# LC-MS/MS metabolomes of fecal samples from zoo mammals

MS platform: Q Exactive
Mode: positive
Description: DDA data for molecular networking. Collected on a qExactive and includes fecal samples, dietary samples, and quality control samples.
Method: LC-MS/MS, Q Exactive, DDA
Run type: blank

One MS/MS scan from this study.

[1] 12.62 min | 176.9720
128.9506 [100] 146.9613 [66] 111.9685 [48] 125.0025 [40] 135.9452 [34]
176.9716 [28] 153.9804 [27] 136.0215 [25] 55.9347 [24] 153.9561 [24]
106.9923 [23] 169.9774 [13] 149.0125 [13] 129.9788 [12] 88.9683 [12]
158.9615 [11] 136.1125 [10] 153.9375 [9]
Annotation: Reads as inorganic or metal-containing ion.
